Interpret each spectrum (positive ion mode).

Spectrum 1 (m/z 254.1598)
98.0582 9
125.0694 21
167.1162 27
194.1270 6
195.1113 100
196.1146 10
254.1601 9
[M+H]+ of C11H19N5O2; a weak lead is Verpacamide A, NC(N)=NCCCC1NC(=O)C2CCCN2C1=O or something close to it. tR 23 s.
Ranked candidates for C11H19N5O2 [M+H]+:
Verpacamide A, NC(N)=NCCCC1NC(=O)C2CCCN2C1=O 0.68
something else 0.32
Peak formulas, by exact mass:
254.1601 C11H20N5O2+ precursor
195.1113 C10H15N2O2+ (loss of CH5N3)
194.1270 C10H16N3O+ (loss of CH4N2O)
167.1162 C9H15N2O+ (loss of C2H5N3O)
125.0694 C6H9N2O+
98.0582 C5H8NO+

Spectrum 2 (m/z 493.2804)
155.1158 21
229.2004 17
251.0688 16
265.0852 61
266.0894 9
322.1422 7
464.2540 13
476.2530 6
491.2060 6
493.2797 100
[M+H]+ of C28H36N4O4; a weak lead is O=C1C2c3cc(ccc3OC2c2ccc(O)cc2)C2CC(O)=NCCCN1CCCCNCCCN2 or something close to it. tR 176 s.
Ranked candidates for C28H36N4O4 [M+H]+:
O=C1C2c3cc(ccc3OC2c2ccc(O)cc2)C2CC(O)=NCCCN1CCCCNCCCN2 0.35
O=C1CC2NCCCNCCCCN(CCCN1)C(=O)C=Cc1ccc(O)c(c1)Oc1ccc2cc1 0.12
O=C1CC2NCCCNCCCCN(CCCN1)C(=O)C1c3c(cccc32)OC1c1ccc(O)cc1 0.11
O=C1CC2NCCCCNCCCN(CCCN1)C(=O)C1c3cc2ccc3OC1c1ccc(O)cc1 0.06
something else 0.36
Peak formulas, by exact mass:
493.2797 C28H37N4O4+ precursor
476.2530 C28H34N3O4+ (loss of NH3)
464.2540 C27H34N3O4+ (loss of CH3N)
322.1422 C20H20NO3+
251.0688 C16H11O3+
229.2004 C11H25N4O+
155.1158 C8H15N2O+

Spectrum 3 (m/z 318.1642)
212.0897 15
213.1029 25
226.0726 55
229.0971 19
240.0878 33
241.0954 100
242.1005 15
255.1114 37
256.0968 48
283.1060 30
Probably not a sample metabolite as such: calcium adduct ion, CaC13H30N2O2S+. tR 203 s.

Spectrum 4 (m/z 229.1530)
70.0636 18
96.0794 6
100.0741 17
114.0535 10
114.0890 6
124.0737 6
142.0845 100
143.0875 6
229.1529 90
[M]+ of C11H21N2O3; best candidate, uncertain: Tmap, CC(C(=O)N1CCCC1C(=O)[O-])[N+](C)(C)C. tR 14 s.
Ranked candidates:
Tmap, CC(C(=O)N1CCCC1C(=O)[O-])[N+](C)(C)C as [M]+ 0.67
C[N+](C)(C)CCC(=O)N1CCCC1C(=O)O as [M]+ (in silico) 0.03
something else 0.30
Peak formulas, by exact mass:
229.1529 C11H21N2O3+ precursor
142.0845 C7H12NO2+ (loss of C4H9NO)
124.0737 C7H10NO+
114.0890 C6H12NO+
114.0535 C5H8NO2+
100.0741 C5H10NO+
96.0794 C6H10N+
70.0636 C4H8N+

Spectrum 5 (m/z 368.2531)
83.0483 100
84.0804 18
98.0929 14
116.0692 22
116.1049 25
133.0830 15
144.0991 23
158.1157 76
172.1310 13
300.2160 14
Tentative formulas, best first: C19H34N3O4+ (score 0.36, explains 92%). Low-mass fragments fit 116.0692 C5H10NO2+, 84.0804 C5H10N+. Possible markers: 84.0804 (lysine or pipecolate immonium). tR 215 s.

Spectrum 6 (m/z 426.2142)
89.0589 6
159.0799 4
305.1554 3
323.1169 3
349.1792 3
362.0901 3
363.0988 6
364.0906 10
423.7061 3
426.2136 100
Tentative composition C22H28N5O4+. This scan alone may not settle the call. tR 218 s.

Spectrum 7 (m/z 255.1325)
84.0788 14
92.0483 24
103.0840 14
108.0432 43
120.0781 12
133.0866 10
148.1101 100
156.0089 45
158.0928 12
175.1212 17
[M+H]+ of C12H18N2O4; a weak lead is pyrraline, NC(CCCCn1c(C=O)ccc1CO)C(=O)O or something close to it. tR 40 s.
Ranked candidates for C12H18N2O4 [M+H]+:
pyrraline, NC(CCCCn1c(C=O)ccc1CO)C(=O)O 0.45
something else 0.55
Peak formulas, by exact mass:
175.1212 C11H15N2+ (loss of CH4O4)
148.1101 C10H14N+
120.0781 C8H10N+
108.0432 C6H6NO+
103.0840 C4H11N2O+
92.0483 C6H6N+
84.0788 C5H10N+

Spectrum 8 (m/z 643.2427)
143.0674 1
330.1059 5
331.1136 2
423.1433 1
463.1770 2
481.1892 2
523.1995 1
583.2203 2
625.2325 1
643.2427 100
Tentative formulas, best first: C26H43O18+ (score 0.65, explains 100%); C39H35N2O7+ (score 0.18, explains 100%). Under C26H43O18+: peaks explained: 625.2325 C26H41O17+, 583.2203 C24H39O16+, 523.1995 C22H35O14+, 481.1892 C20H33O13+, 463.1770 C20H31O12+, 423.1433 C17H27O12+, 331.1136 C18H19O6+, 143.0674 C7H11O3+. Precursor loses H2O to 625.2325, C2H4O2 to 583.2203, C6H10O5 to 481.1892, C6H12O6 to 463.1770. tR 24 s.

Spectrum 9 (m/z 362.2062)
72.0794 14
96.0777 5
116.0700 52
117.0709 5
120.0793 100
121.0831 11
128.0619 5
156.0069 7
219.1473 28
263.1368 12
[M+H]+ of C19H27N3O4; a weak lead is Phe-Val-Pro, CC(C)C(NC(=O)C(N)Cc1ccccc1)C(=O)N1CCCC1C(=O)O or something close to it. Class: Carboxylic acids and derivatives. This scan alone may not settle the call. tR 168 s.
Ranked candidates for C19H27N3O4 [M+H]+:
Phe-Val-Pro, CC(C)C(NC(=O)C(N)Cc1ccccc1)C(=O)N1CCCC1C(=O)O 0.58
something else 0.42
Peak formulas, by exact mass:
263.1368 C14H19N2O3+ (loss of C5H9NO)
219.1473 C13H19N2O+
120.0793 C8H10N+
116.0700 C5H10NO2+
72.0794 C4H10N+

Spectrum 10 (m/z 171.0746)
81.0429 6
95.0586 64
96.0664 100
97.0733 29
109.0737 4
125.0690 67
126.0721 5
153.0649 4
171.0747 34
[M+H]+ of C7H10N2O3; best candidate, uncertain: 1-methyl-5-imidazolelactic acid, Cn1cncc1CC(O)C(=O)O. Class: Azoles. tR 15 s.
Ranked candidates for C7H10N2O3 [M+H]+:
1-methyl-5-imidazolelactic acid, Cn1cncc1CC(O)C(=O)O 0.63
2-hydroxy-3-(1-methylimidazol-4-yl)propanoic acid, Cn1cnc(CC(O)C(=O)O)c1 0.07
something else 0.30
Peak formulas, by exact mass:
171.0747 C7H11N2O3+ precursor
153.0649 C7H9N2O2+ (loss of H2O)
125.0690 C6H9N2O+ (loss of CH2O2)
109.0737 C6H9N2+ (loss of CH2O3)
97.0733 C5H9N2+ (loss of C2H2O3)
95.0586 C5H7N2+ (loss of C2H4O3)
81.0429 C4H5N2+ (loss of C3H6O3)

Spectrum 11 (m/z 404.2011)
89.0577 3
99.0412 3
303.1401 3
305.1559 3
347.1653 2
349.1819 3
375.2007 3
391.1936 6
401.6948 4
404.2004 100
Tentative composition C20H31NNaO6+. This ion alone may not settle the call. tR 213 s.
Peak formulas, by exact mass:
404.2004 C20H31NNaO6+ precursor
89.0577 C4H9O2+

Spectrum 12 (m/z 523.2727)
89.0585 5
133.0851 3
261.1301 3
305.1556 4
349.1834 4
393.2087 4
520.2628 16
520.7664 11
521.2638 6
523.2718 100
Low-mass fragments fit 89.0585 C4H9O2+. Possible markers: 89.0585 (polyethylene glycol unit). tR 218 s.

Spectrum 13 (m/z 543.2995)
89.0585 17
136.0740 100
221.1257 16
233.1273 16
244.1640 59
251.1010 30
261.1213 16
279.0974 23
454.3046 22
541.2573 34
Low-mass fragments fit 89.0585 C4H9O2+. Possible markers: 89.0585 (polyethylene glycol unit). tR 190 s.

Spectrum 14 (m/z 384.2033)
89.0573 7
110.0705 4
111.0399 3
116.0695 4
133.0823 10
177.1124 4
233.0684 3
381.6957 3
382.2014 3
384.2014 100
Tentative composition C23H27N3NaO+. This scan alone may not settle the call. tR 215 s.
Peak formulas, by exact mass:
384.2014 C23H27N3NaO+ precursor
110.0705 C5H8N3+

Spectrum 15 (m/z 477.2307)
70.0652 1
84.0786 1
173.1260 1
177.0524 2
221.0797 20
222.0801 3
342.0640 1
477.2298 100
Tentative composition C20H38NaO11+. This ion alone may not settle the call. tR 176 s.
Peak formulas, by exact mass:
477.2298 C20H38NaO11+ precursor
221.0797 C12H13O4+

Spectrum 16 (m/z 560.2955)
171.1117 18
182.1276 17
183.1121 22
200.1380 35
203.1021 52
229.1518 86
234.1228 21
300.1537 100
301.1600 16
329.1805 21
No annotation. tR 172 s.

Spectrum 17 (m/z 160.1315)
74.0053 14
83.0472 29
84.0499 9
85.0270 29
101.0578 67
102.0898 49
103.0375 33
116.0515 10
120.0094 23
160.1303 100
Ion formula C8H18NO2+; adduct and structure open. This scan alone may not settle the call. tR 14 s.
Peak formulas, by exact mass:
160.1303 C8H18NO2+ precursor
102.0898 C5H12NO+ (loss of C3H6O)
101.0578 C5H9O2+ (loss of C3H9N)
85.0270 C4H5O2+ (loss of C4H13N)
83.0472 C5H7O+ (loss of C3H11NO)

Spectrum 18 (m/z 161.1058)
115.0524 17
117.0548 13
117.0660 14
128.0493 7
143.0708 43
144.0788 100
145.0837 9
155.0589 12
[M+H]+ of C10H12N2, probably Tryptamine, NCCc1c[nH]c2ccccc12. Class: Indoles and derivatives. This scan alone may not settle the call. tR 67 s.
Ranked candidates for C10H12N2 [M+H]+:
Tryptamine, NCCc1c[nH]c2ccccc12 0.75
something else 0.25
Peak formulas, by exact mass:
144.0788 C10H10N+ (loss of NH3)
115.0524 C9H7+ (loss of CH6N2)

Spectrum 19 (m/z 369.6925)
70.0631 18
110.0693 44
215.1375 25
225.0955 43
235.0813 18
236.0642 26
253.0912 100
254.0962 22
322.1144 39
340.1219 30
Low-mass fragments fit 70.0631 C4H8N+. Possible markers: 70.0631 (proline immonium). tR 171 s.

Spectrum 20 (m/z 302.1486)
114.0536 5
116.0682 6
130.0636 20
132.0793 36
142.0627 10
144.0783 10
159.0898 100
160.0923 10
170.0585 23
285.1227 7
[M+H]+ of C16H19N3O3; probably trp-pro, NC(Cc1c[nH]c2ccccc12)C(=O)N1CCCC1C(=O)O or a near isomer. tR 163 s.
Ranked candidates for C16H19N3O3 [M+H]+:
trp-pro, NC(Cc1c[nH]c2ccccc12)C(=O)N1CCCC1C(=O)O 0.84
something else 0.16
Peak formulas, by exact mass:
285.1227 C16H17N2O3+ (loss of NH3)
170.0585 C11H8NO+
159.0898 C10H11N2+
144.0783 C10H10N+
142.0627 C10H8N+
132.0793 C9H10N+
130.0636 C9H8N+
116.0682 C5H10NO2+
114.0536 C5H8NO2+

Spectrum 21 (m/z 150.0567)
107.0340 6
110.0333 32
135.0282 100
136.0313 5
Ion formula C5H12NO2S+; adduct and structure open. This scan alone may not settle the call. Much of the strong signal is not assigned to this ion. tR 19 s.

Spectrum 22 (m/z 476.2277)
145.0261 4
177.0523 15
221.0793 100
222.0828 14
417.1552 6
Tentative composition C25H34NO8+. tR 180 s.
Peak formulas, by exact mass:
221.0793 C12H13O4+
177.0523 C10H9O3+
145.0261 C9H5O2+

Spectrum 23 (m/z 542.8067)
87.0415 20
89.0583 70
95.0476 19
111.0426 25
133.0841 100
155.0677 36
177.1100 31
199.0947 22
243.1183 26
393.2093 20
Low-mass fragments fit 89.0583 C4H9O2+, 87.0415 C4H7O2+. Possible markers: 89.0583 (polyethylene glycol unit). tR 222 s.

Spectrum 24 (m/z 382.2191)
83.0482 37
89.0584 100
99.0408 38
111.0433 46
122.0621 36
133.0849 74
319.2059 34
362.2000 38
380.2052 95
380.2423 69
Tentative composition C20H32NO6+. This scan alone may not settle the call. tR 214 s.
Peak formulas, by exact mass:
133.0849 C6H13O3+
111.0433 C6H7O2+
89.0584 C4H9O2+
83.0482 C5H7O+

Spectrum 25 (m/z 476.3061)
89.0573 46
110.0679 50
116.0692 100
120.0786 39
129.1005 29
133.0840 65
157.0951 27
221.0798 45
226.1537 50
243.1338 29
Tentative composition C20H46NO11+. This scan alone may not settle the call. tR 186 s.
Peak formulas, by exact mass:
243.1338 C16H19O2+
221.0798 C12H13O4+
133.0840 C6H13O3+
89.0573 C4H9O2+

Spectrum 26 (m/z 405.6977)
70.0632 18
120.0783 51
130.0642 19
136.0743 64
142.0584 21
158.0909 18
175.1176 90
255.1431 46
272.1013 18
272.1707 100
Low-mass fragments fit 70.0632 C4H8N+. Possible markers: 70.0632 (proline immonium). tR 154 s.

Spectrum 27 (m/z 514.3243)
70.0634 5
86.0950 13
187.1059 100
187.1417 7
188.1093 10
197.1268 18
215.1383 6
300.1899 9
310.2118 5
Tentative composition C24H44N5O7+. tR 193 s.
Peak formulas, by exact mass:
300.1899 C14H26N3O4+
197.1268 C10H17N2O2+
187.1417 C9H19N2O2+
187.1059 C8H15N2O3+
86.0950 C5H12N+
70.0634 C4H8N+

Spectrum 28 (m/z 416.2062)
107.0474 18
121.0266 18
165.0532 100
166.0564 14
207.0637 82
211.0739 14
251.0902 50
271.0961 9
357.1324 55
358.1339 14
Tentative composition C23H30NO6+. tR 213 s.
Peak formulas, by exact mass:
357.1324 C20H21O6+ (loss of C3H9N)
271.0961 C16H15O4+
251.0902 C13H15O5+
211.0739 C14H11O2+
207.0637 C11H11O4+
165.0532 C9H9O3+
121.0266 C7H5O2+
107.0474 C7H7O+

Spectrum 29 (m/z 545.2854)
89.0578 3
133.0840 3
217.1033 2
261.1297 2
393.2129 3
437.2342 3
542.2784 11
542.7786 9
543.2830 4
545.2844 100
Low-mass fragments fit 89.0578 C4H9O2+. Possible markers: 89.0578 (polyethylene glycol unit). tR 221 s.

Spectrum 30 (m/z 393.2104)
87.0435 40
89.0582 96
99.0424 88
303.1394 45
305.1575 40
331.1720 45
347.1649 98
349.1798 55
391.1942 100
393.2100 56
Precursor loses C2H6O to 347.1649. Low-mass fragments fit 89.0582 C4H9O2+, 87.0435 C4H7O2+. Possible markers: 89.0582 (polyethylene glycol unit). tR 213 s.

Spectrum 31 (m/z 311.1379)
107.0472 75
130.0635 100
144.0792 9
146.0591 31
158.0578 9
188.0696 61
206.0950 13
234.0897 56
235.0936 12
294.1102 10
[M+H]+ of C18H18N2O3; a weak lead is O=C(O)C(Cc1c[nH]c2ccccc12)NCc1ccc(O)cc1 or something close to it. tR 174 s.
Ranked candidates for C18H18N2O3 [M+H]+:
O=C(O)C(Cc1c[nH]c2ccccc12)NCc1ccc(O)cc1 0.28
O=C(O)C(Cc1c[nH]c2ccccc12)NCc1ccccc1O 0.04
something else 0.68
Peak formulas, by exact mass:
294.1102 C18H16NO3+ (loss of NH3)
234.0897 C16H12NO+ (loss of C2H7NO2)
206.0950 C15H12N+
188.0696 C11H10NO2+
158.0578 C10H8NO+
146.0591 C9H8NO+
144.0792 C10H10N+
130.0635 C9H8N+
107.0472 C7H7O+

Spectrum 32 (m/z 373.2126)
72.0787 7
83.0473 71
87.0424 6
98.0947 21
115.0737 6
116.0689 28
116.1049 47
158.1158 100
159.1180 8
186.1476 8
Tentative formulas, best first: C18H33N2O4S+ (score 0.16, explains 95%). Low-mass fragments fit 116.0689 C5H10NO2+, 98.0947 C6H12N+, 87.0424 C4H7O2+, 72.0787 C4H10N+. tR 216 s.

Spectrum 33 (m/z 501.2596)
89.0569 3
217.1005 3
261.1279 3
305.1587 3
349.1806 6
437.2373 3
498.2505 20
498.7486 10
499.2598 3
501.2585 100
Precursor loses CH2O2 + H2O to 437.2373. Low-mass fragments fit 89.0569 C4H9O2+. Possible markers: 89.0569 (polyethylene glycol unit). tR 215 s.

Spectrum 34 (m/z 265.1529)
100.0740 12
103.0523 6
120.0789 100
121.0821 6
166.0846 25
[M+H]+ of C14H20N2O3; a weak lead is 2-(5-aminopentanoylamino)-3-phenylpropanoic acid, NCCCCC(=O)NC(Cc1ccccc1)C(=O)O or something close to it. tR 30 s.
Ranked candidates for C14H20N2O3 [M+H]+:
2-(5-aminopentanoylamino)-3-phenylpropanoic acid, NCCCCC(=O)NC(Cc1ccccc1)C(=O)O 0.24
2-(4-aminopentanoylamino)-3-phenylpropanoic acid, CC(N)CCC(=O)NC(Cc1ccccc1)C(=O)O 0.11
2-[(4-amino-2-methylbutanoyl)amino]-3-phenylpropanoic acid, CC(CCN)C(=O)NC(Cc1ccccc1)C(=O)O 0.04
something else 0.61
Peak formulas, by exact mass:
166.0846 C9H12NO2+ (loss of C5H9NO)
120.0789 C8H10N+
103.0523 C8H7+
100.0740 C5H10NO+

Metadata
Organism or sample type: Homo sapiens
Acquired on: maXis
Study design: Fecal samples from people with HIV who use opioids and methamphetamine were profiled by untargeted metabolomics. Each sample was run with and without a buffer, alongside blanks and standard mixes. The design mainly compares the two preparations.
Preparation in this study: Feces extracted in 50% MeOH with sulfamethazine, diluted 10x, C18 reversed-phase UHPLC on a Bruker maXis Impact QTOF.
Sample metadata: method: C18 RP-UHPLC, Bruker maXis Impact; material: feces; clinical group: HIV infection with opioid and methamphetamine addiction; extract: 50% methanol; treatment: no buffer
Dataset: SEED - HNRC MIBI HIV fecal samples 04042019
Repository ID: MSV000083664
